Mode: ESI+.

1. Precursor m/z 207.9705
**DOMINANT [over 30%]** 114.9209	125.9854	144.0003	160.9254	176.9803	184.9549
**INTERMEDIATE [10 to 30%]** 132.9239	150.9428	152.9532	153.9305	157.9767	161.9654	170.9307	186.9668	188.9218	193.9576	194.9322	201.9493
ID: Reads as inorganic or metal-containing ion. Confidence 0.65. RT 13.4 min.

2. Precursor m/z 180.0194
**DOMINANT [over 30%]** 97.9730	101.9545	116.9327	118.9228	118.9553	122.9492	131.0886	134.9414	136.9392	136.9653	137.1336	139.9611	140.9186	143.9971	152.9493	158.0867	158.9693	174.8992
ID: Reads as inorganic or metal-containing ion. Confidence 0.65. RT 13.4 min.

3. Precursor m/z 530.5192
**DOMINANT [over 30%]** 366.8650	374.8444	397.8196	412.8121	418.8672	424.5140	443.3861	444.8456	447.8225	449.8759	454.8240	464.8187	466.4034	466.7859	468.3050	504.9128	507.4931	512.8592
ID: Reads as inorganic or metal-containing ion. Confidence 0.65. RT 13.6 min.

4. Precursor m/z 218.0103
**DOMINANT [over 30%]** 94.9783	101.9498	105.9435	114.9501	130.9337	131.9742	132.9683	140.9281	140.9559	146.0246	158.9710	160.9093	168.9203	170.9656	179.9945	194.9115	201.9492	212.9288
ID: Reads as inorganic or metal-containing ion. Confidence 0.65. RT 13.8 min.

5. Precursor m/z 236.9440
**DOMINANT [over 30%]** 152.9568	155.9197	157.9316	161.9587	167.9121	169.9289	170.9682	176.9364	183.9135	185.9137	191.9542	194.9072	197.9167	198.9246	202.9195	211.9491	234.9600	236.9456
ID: Reads as inorganic or metal-containing ion. Confidence 0.65. RT 14.0 min.

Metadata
Organism or sample type: Homo sapiens
MS platform: maXis
Study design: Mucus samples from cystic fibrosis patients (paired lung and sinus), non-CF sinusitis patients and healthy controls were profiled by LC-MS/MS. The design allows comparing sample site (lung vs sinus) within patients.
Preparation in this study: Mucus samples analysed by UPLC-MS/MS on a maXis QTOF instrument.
Material: sinus mucus
Study: CF sinusitis samples
Tags: cystic fibrosis, sinusitis, sputum
Accession: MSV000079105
